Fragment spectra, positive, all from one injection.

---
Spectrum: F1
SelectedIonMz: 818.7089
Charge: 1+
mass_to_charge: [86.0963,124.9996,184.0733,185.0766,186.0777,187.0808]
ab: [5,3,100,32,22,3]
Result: A weak lead: SM 41:1;O2, C46H93N2O6P, [M+NH4]+. This ion alone may not settle the call. (p = 0.58). Elutes at 32.7 min.

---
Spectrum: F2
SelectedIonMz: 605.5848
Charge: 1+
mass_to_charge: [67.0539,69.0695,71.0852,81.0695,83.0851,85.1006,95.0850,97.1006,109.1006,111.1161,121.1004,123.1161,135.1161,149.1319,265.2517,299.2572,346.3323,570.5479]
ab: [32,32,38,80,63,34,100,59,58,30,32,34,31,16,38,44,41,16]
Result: By mass alone: 123.1161 C9H15+, 109.1006 C8H13+, 97.1006 C7H13+, 95.0850 C7H11+, 85.1006 C6H13+, 83.0851 C6H11+, 81.0695 C6H9+, 71.0852 C5H11+. Formula candidates: C40H77O3+, score 0.37. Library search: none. Elutes at 32.4 min.

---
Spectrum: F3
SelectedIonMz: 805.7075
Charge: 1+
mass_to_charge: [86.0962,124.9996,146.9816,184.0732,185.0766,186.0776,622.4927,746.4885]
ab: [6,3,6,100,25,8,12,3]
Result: Lipid SM 41:0;O2 (C46H95N2O6P, [M+H]+); chains and positions are not fixed. What was isolated is the M+2 isotope of that ion. (p = 0.92). Elutes at 32.5 min.

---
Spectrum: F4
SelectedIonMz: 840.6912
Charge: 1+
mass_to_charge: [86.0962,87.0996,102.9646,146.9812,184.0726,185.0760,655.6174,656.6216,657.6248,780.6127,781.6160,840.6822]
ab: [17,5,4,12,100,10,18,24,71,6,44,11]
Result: Mass differences fit C3H9N to 781.6160. Ion formula probably C46H96N3NaO6P+. This ion alone may not settle the call. (p = 0.64). Elutes at 32.7 min.

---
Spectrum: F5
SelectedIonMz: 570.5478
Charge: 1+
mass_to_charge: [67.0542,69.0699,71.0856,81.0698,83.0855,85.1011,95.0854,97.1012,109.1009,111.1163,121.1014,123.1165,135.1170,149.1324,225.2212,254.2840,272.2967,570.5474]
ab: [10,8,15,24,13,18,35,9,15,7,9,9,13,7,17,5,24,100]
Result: By mass alone: 135.1170 C10H15+, 109.1009 C8H13+, 95.0854 C7H11+, 85.1011 C6H13+, 83.0855 C6H11+, 81.0698 C6H9+, 71.0856 C5H11+, 67.0542 C5H7+. Formula: undetermined. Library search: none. Elutes at 32.6 min.

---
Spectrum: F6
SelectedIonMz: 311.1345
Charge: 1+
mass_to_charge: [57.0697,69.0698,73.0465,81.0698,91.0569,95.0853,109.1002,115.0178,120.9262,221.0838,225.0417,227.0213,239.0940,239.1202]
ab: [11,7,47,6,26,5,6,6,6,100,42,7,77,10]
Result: Likely siloxane background ion. (p = 0.95). Elutes at 32.7 min.

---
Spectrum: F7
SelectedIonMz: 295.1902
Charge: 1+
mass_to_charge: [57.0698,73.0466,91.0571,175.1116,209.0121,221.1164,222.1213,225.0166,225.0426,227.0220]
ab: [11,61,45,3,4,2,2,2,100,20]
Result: Likely siloxane background ion. (p = 0.95). Elutes at 32.4 min.

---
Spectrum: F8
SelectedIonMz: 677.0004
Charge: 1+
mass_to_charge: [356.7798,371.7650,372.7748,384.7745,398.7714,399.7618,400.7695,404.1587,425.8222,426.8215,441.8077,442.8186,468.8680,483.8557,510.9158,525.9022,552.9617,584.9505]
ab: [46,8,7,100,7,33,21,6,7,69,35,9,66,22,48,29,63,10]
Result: Likely inorganic or metal-containing ion. (p = 0.80). Elutes at 33.1 min.

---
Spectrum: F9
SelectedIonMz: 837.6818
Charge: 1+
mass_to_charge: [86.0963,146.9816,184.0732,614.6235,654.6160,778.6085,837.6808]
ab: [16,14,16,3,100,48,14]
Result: Fragments: 778.6085 C44H86NNaO6P+, 86.0963 C5H12N+. Likely the lipid SM 42:1;O2 (C47H95N2O6P, [M+Na]+). (p = 0.84). Elutes at 32.7 min.

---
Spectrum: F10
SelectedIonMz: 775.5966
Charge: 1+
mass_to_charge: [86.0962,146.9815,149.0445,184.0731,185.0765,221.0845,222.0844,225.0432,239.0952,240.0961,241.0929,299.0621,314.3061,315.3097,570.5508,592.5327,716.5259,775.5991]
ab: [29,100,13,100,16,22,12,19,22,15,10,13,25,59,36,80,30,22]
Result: Ion formula probably C42H84N2O8P+. Elutes at 32.5 min.

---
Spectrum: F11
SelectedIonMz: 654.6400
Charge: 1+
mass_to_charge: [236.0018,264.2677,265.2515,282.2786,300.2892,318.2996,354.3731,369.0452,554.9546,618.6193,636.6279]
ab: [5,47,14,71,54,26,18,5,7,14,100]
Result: Mass differences fit H2O to 636.6279. Likely the lipid Cer 41:0;O3 (C41H83NO4, [M+H]+). (p = 0.78). Elutes at 32.9 min.

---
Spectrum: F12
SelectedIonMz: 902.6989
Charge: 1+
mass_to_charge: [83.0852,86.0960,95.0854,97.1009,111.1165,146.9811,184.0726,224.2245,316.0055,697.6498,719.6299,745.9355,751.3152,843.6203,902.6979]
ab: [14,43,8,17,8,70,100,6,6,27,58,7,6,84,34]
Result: A weak lead: PC O-46:7, C54H96NO7P, [M+H]+. A better scan would help confirm this. (p = 0.69). Elutes at 32.6 min.

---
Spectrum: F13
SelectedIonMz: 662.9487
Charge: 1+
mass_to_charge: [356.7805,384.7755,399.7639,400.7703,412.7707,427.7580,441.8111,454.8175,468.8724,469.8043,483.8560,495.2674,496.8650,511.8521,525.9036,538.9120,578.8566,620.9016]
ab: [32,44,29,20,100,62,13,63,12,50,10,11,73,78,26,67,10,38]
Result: Likely inorganic or metal-containing ion. (p = 0.80). Elutes at 32.6 min.

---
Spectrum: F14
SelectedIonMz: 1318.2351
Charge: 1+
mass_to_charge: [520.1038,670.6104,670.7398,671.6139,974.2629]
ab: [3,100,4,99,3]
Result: Ion formula probably C84H162N2NaO6+. This ion alone may not settle the call. Much of the strong signal is not assigned to this ion. Elutes at 32.9 min.

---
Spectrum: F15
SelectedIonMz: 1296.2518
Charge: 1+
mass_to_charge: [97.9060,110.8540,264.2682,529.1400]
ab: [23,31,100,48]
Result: Ion formula C84H163N2O6+; adduct and structure open. This ion alone may not settle the call. Much of the strong signal is not assigned to this ion. Elutes at 33.0 min.

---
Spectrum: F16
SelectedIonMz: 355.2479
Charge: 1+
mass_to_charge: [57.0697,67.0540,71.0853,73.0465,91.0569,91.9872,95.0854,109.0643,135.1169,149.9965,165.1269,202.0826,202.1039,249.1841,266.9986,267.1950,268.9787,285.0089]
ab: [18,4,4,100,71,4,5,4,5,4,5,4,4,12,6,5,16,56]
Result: Likely siloxane background ion. (p = 0.95). Elutes at 32.9 min.

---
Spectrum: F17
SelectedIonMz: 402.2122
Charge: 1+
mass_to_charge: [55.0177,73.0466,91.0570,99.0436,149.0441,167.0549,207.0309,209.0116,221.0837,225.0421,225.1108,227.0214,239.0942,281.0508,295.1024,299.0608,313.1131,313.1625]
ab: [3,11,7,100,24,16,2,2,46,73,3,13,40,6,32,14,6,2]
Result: Likely siloxane background ion. (p = 0.95). Elutes at 32.6 min.

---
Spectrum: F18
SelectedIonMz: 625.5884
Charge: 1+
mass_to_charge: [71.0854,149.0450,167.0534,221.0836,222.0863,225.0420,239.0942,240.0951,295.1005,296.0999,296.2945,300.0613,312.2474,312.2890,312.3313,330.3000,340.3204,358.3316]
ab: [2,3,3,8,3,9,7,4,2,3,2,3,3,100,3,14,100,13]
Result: Main product ions: 340.3204 C21H42NO2+, 312.2890 C19H38NO2+. C38H77N2O4+; most likely C38H76N2O4 as [M+H]+. No structure assigned. Likely class: Carboxylic acids and derivatives. (p = 0.82). Elutes at 32.4 min.
Possible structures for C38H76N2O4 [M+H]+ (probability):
- CCCCCCCCCCCCCCCCCCNC(=O)OCCOC(=O)NCCCCCCCCCCCCCCCC (in silico), p=21%
- other, p=79%

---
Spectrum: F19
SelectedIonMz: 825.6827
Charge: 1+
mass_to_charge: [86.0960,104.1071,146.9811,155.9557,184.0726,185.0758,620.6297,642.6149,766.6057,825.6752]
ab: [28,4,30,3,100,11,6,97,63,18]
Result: Mass differences fit C3H9N to 766.6057. Ion formula probably C46H95N2NaO6P+. (p = 0.65). Elutes at 32.6 min.

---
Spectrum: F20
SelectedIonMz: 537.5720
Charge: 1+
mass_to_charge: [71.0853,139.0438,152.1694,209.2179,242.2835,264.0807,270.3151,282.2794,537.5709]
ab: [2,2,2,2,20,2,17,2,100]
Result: Assigned ions: 270.3151 C18H40N+, 242.2835 C16H36N+. Likely 1-hexadecyl-3-octadecylurea, CCCCCCCCCCCCCCCCCCNC(=O)NCCCCCCCCCCCCCCCC or a close isomer (C35H72N2O, [M+H]+). Likely class: Organic carbonic acids and derivatives. (p = 0.72). Elutes at 32.4 min.
Possible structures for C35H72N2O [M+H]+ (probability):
- 1-hexadecyl-3-octadecylurea, CCCCCCCCCCCCCCCCCCNC(=O)NCCCCCCCCCCCCCCCC, p=72%
- other, p=28%

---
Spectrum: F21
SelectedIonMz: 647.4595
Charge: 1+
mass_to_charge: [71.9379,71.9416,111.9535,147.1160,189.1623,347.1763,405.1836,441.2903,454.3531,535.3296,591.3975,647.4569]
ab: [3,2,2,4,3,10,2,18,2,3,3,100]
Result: Ion formula probably C42H64O3P+. Likely class: Benzene and substituted derivatives. (p = 0.78). Elutes at 33.0 min.
Possible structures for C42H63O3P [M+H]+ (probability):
- Irgafos 168, CC(C)(C)c1ccc(OP(Oc2ccc(C(C)(C)C)cc2C(C)(C)C)Oc2ccc(C(C)(C)C)cc2C(C)(C)C)c(C(C)(C)C)c1, p=10%
- tris(4-octylphenyl) phosphite, CCCCCCCCc1ccc(OP(Oc2ccc(CCCCCCCC)cc2)Oc2ccc(CCCCCCCC)cc2)cc1, p=7%
- CC(C)(C)c1cc(P(c2cc(C(C)(C)C)c(O)c(C(C)(C)C)c2)c2cc(C(C)(C)C)c(O)c(C(C)(C)C)c2)cc(C(C)(C)C)c1O, p=5%
- tris(3,5-ditert-butylphenyl) phosphite, CC(C)(C)c1cc(OP(Oc2cc(C(C)(C)C)cc(C(C)(C)C)c2)Oc2cc(C(C)(C)C)cc(C(C)(C)C)c2)cc(C(C)(C)C)c1, p=3%
- other, p=75%

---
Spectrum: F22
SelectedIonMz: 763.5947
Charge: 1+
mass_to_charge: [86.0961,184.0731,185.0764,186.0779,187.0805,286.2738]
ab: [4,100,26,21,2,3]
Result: Peaks explained: 184.0731 C5H15NO4P+, 86.0961 C5H12N+. Ion formula probably C41H84N2O8P+. (p = 0.68). Elutes at 32.7 min.

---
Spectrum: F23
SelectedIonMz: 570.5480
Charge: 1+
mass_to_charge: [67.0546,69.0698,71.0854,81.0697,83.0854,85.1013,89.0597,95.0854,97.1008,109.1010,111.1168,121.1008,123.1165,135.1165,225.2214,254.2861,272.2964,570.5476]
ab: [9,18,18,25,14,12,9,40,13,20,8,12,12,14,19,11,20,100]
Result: By mass alone: 135.1165 C10H15+, 109.1010 C8H13+, 97.1008 C7H13+, 95.0854 C7H11+, 83.0854 C6H11+, 81.0697 C6H9+, 71.0854 C5H11+, 69.0698 C5H9+. Formula: undetermined. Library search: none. Elutes at 33.0 min.

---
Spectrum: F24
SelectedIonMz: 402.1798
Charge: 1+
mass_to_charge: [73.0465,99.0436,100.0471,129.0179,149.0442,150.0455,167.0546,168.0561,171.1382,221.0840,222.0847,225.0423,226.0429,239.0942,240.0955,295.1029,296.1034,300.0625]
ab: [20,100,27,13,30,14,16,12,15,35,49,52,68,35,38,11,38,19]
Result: By mass alone: 149.0442 C5H9O5+, 129.0179 C5H5O4+, 99.0436 C5H7O2+. Formula: undetermined. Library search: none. Elutes at 33.1 min.

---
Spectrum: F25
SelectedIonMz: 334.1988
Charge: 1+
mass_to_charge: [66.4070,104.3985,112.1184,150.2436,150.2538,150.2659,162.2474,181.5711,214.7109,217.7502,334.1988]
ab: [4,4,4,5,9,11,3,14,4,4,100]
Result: Ion formula probably C17H29NNaO4+. This ion alone may not settle the call. Elutes at 33.0 min.

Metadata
Source: Homo sapiens
MS platform: Orbitrap Eclipse
Study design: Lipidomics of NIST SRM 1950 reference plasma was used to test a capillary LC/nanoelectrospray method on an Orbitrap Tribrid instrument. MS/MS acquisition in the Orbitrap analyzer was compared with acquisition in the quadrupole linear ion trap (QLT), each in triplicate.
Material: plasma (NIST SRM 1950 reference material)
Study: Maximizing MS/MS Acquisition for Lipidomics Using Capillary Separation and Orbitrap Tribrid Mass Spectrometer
